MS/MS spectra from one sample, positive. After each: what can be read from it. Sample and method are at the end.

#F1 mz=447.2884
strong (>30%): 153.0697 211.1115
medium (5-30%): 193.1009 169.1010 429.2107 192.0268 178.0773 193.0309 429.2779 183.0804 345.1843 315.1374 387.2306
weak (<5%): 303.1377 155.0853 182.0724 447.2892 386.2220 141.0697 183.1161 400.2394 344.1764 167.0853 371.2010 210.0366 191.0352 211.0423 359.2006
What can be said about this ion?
Ranked ion formulas (unconfirmed): C30H39O3+ (82% of fragment height). Under C30H39O3+: peaks explained: 429.2779 C30H37O2+, 387.2306 C27H31O2+, 345.1843 C24H25O2+, 303.1377 C21H19O2+, 211.1115 C15H15O+, 193.1009 C15H13+, 183.0804 C13H11O+, 169.1010 C13H13+, 155.0853 C12H11+, 153.0697 C12H9+. Eluted at 5.4 min.

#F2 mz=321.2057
strong (>30%): 321.2055 [C19H29O4+ precursor]
medium (5-30%): 289.1793 [C18H25O3+ (loss of CH4O)] 219.1014 [C13H15O3+ (loss of C6H14O)] 251.1281 [C14H19O4+ (loss of C5H10)] 201.0905 159.0807 [C11H11O+ (loss of C8H18O3)] 177.0909 [C11H13O2+ (loss of C8H16O2)] 163.0754 [C10H11O2+ (loss of C9H18O2)] 173.0963 [C12H13O+ (loss of C7H16O3)]
weak (<5%): 247.1682 [C16H23O2+ (loss of C3H6O2)] 205.0856 [C12H13O3+ (loss of C7H16O)] 175.0749 [C11H11O2+ (loss of C8H18O2)] 261.1843 [C17H25O2+ (loss of C2H4O2)] 135.0803 [C9H11O+ (loss of C10H18O3)] 191.1072 [C12H15O2+ (loss of C7H14O2)] 293.1751 [C17H25O4+ (loss of C2H4)] 187.0757 177.0550 [C10H9O3+ (loss of C9H20O)] 271.1682 [C18H23O2+ (loss of CH6O2)] 107.0854 [C8H11+] 95.0856 [C7H11+] 145.1010 [C11H13+ (loss of C8H16O4)] 161.0601 [C10H9O2+ (loss of C9H20O2)] 179.0697 [C10H11O3+ (loss of C9H18O)] 205.1213 [C13H17O2+ (loss of C6H12O2)] 158.0717 93.0695 [C7H9+] 131.0856 [C10H11+ (loss of C9H18O4)]
Identity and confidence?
Ion C19H29O4+, likely [M+H]+ of C19H28O4; structure open. Eluted at 5.4 min.

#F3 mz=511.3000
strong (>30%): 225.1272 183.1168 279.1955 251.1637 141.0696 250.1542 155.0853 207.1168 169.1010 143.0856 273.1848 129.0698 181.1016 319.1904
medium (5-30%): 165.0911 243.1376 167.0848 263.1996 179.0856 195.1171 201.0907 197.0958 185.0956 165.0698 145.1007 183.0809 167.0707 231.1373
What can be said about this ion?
Low-mass fragments fit 169.1010 C13H13+, 167.0707 C9H11O3+, 155.0853 C12H11+, 145.1007 C11H13+, 143.0856 C11H11+, 141.0696 C11H9+, 129.0698 C10H9+. Ranked ion formulas (unconfirmed): C26H43N2O8+ (95% of fragment height). Eluted at 5.4 min.

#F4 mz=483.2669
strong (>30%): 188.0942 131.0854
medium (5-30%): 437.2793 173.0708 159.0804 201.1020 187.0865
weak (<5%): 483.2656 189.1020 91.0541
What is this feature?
Low-mass fragments fit 131.0854 C10H11+. Ranked ion formulas (unconfirmed): C28H39N2O3S+ (100% of fragment height). Eluted at 5.4 min.

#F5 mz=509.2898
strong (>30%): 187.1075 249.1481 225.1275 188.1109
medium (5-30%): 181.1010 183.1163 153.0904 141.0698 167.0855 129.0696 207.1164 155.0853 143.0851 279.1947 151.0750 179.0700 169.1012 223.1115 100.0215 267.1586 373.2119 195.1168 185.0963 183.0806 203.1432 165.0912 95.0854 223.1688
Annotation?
Low-mass fragments fit 169.1012 C13H13+, 155.0853 C12H11+, 143.0851 C11H11+, 141.0698 C11H9+, 129.0696 C10H9+, 95.0854 C7H11+. Eluted at 5.4 min.

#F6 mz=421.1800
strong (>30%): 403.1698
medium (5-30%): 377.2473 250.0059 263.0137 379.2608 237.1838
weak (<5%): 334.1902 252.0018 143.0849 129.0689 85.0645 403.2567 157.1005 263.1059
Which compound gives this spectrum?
Losses from the precursor: H2O to 403.1698. Ranked ion formulas (unconfirmed): C21H27ClFN4O2+ (72% of fragment height). Eluted at 5.4 min.

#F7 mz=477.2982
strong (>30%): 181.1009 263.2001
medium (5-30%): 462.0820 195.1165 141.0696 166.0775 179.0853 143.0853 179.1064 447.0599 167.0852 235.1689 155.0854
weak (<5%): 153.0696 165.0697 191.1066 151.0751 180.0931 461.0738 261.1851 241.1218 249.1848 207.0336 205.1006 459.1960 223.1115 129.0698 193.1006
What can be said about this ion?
Low-mass fragments fit 155.0854 C12H11+, 143.0853 C11H11+, 141.0696 C11H9+. Ranked ion formulas (unconfirmed): C31H41O4+ (86% of fragment height). Eluted at 5.4 min.

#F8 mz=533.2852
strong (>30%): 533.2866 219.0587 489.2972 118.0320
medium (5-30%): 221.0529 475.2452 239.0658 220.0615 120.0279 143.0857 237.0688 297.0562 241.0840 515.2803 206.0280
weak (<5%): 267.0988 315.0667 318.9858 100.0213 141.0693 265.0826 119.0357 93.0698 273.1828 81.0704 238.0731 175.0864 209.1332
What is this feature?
Ion formula probably C31H42NaO6+. A better scan would help confirm this. Eluted at 5.5 min.

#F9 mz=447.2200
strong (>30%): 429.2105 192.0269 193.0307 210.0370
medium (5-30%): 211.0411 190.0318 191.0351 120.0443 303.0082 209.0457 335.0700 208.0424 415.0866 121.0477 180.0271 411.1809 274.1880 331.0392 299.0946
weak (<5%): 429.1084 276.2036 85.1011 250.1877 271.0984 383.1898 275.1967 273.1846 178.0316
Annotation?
Losses from the precursor: H2O to 429.2105. Ranked ion formulas (unconfirmed): C20H32N4NaO6+ (80% of fragment height). Eluted at 5.5 min.

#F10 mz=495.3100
strong (>30%): 181.1220 [C11H17O2+] 153.1272 [C10H17O+] 263.2000 [C17H27O2+] 251.2001 [C16H27O2+] 223.2054 [C15H27O+]
medium (5-30%): 155.0853 [C12H11+] 97.0647 [C6H9O+] 169.1220 [C10H17O2+] 233.1896 [C16H25O+] 233.1167 [C14H17O3+] 293.2104 [C18H29O3+] 201.0905 [C13H13O2+] 215.1065 [C14H15O2+] 197.0958 [C14H13O+] 135.1165 [C10H15+] 169.1009 [C13H13+] 275.2003 [C18H27O2+] 141.0696 [C11H9+] 261.1840 [C17H25O2+] 183.0803 [C13H11O+] 107.0855 [C8H11+] 279.1947 [C17H27O3+] 179.1063 [C11H15O2+] 205.1947 [C15H25+] 237.1850 [C15H25O2+] 235.1690 [C15H23O2+] 81.0699 [C6H9+] 179.0853 [C14H11+]
Which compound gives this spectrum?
Ion formula probably C31H43O5+. A better scan would help confirm this. Eluted at 5.5 min.

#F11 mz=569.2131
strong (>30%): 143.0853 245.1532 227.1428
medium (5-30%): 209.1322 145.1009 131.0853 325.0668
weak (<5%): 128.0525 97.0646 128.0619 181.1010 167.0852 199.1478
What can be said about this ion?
Low-mass fragments fit 145.1009 C11H13+, 143.0853 C11H11+, 131.0853 C10H11+. Ranked ion formulas (unconfirmed): C29H33N2O10+ (96% of fragment height); C32H34NaO8+ (96% of fragment height). Eluted at 5.5 min.

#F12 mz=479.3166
strong (>30%): 263.2000 [C17H27O2+]
medium (5-30%): 225.1272 [C16H17O+] 183.1165 [C14H15+] 207.1166 [C16H15+] 181.1009 [C14H13+] 141.0696 [C11H9+] 155.0853 [C12H11+] 239.2003 [C15H27O2+] 169.1009 [C13H13+] 143.0853 [C11H11+] 179.1063 [C11H15O2+] 235.1690 [C15H23O2+] 179.0852 [C14H11+] 243.1375 [C16H19O2+] 129.0696 [C10H9+]
weak (<5%): 151.0752 [C9H11O2+] 197.1322 165.0695 197.0956 223.1117 479.3220 183.0809 205.1009 105.0698 241.1221
What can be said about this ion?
Ion formula probably C31H43O4+. A better scan would help confirm this. Eluted at 5.5 min.

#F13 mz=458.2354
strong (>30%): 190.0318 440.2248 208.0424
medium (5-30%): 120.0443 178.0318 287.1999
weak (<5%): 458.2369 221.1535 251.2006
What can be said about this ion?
Losses from the precursor: H2O to 440.2248. Ranked ion formulas (unconfirmed): C26H36NO4S+ (100% of fragment height). If right, neutral C26H35NO4S, [M+H]+. Under C26H36NO4S+: fragment formulas: 440.2248 C26H34NO3S+, 287.1999 C19H27O2+, 208.0424 C10H10NO2S+, 190.0318 C10H8NOS+, 178.0318 C9H8NOS+, 120.0443 C7H6NO+. Eluted at 5.5 min.

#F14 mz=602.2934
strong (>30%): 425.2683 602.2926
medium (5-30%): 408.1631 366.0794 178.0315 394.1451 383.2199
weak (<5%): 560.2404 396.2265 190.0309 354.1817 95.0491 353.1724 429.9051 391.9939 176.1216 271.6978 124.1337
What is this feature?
Ranked ion formulas (unconfirmed): C30H45NNaO10+ (72% of fragment height). Eluted at 5.5 min.

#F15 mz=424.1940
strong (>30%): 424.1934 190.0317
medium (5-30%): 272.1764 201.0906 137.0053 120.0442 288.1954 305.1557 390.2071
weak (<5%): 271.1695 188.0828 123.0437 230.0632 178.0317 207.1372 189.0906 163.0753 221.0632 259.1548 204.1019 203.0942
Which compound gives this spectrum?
Losses from the precursor: H2S to 390.2071. Ranked ion formulas (unconfirmed): C25H30NO3S+ (97% of fragment height). If right, neutral C25H29NO3S, [M+H]+. Under C25H30NO3S+: peaks explained: 390.2071 C25H28NO3+, 305.1557 C18H25O2S+, 288.1954 C18H26NO2+, 271.1695 C18H23O2+, 230.0632 C13H12NOS+, 207.1372 C13H19O2+, 201.0906 C13H13O2+, 190.0317 C10H8NOS+, 189.0906 C12H13O2+, 178.0317 C9H8NOS+, 137.0053 C7H5OS+, 123.0437 C7H7O2+, 120.0442 C7H6NO+. Eluted at 5.6 min.

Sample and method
Source: Pseudomonas
Instrument: Q Exactive
Study design: Bioactivity-guided fractionation of a crude Pseudomonas extract. The extract was separated by solid-phase extraction steps and numbered fractions, which were analysed by LC-MS/MS.
Sample metadata: fraction: 19
Data set: Fractions Pseudomonas
Accession: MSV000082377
